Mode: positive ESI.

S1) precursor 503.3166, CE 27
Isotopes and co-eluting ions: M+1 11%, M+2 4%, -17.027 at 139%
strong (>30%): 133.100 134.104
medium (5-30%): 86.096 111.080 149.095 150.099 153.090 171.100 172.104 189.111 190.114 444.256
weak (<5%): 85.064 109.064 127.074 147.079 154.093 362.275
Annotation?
Likely CCCc1ccc(C2OC(C(O)CO)C3OC(c4ccc(CCC)cc4)OC(CCC)C3O2)cc1 (C29H40O6, [M+NH4]+). The selected precursor is its M+1 isotope peak. Retention 2.2 min.

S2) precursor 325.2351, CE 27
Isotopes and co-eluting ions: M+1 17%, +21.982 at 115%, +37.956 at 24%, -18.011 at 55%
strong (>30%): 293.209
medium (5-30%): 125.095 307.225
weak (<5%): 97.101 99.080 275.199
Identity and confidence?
Neutral losses: CH4O to 293.209. Peaks explained: 307.225 C19H31O3+, 293.209 C18H29O3+, 125.095 C8H13O+. Tentatively the lipid FA 18:3;O2 methyl ester (C19H32O4, [M+H]+). Retention 2.2 min.

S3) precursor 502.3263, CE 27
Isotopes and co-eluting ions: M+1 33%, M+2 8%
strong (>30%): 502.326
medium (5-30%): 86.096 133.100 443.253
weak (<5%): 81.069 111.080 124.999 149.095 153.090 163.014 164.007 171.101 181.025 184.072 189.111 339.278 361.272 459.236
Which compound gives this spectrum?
Neutral losses: C3H9N to 443.253. Tentatively the lipid LPC 18:2 (C26H50NO7P, [M+H-H2O]+). Retention 2.2 min.

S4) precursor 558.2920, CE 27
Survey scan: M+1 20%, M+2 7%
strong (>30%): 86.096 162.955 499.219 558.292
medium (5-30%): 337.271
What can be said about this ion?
Neutral losses: C3H9N to 499.219. C26H50KNO7P+; most likely C26H50NO7P as [M+K]+. No structure assigned. Retention 2.2 min.

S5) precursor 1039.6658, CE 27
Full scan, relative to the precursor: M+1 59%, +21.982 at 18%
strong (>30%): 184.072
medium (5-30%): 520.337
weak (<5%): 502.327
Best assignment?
Ion formula probably C52H101N2O14P2+. Likely class: Glycerophospholipids. Retention 2.2 min.

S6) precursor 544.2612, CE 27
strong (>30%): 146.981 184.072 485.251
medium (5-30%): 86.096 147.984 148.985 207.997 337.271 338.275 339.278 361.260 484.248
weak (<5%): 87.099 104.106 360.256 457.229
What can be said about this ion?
Ion formula probably C24H44NNaO9P+. This ion alone may not settle the call. The spectrum may be mixed. Retention 2.2 min.

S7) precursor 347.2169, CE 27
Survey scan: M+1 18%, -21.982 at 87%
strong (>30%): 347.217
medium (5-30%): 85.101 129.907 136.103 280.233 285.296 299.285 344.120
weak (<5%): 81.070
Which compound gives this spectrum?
Ion formula C19H32NaO4+; adduct and structure open. This ion alone may not settle the call. Retention 2.2 min.

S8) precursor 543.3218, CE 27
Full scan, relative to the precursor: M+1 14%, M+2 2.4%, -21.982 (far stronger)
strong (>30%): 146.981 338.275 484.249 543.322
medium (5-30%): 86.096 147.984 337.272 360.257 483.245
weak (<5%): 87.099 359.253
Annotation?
Neutral losses: C3H9N to 484.249. Probably LPC 18:2, C26H50NO7P, as [M+Na]+. The selected precursor is its M+1 isotope peak. Retention 2.2 min.

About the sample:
Sample origin: Helicoverpa armigera
Acquired on: Thermo Fusion Tribrid Orbitrap
Run details: method: positive mode; material: whole larvae; medium: artificial diet; time: early response (0.5-6 h); treatment: artificial diet with rCanPI-7 protease inhibitor; sample source: Early
Study: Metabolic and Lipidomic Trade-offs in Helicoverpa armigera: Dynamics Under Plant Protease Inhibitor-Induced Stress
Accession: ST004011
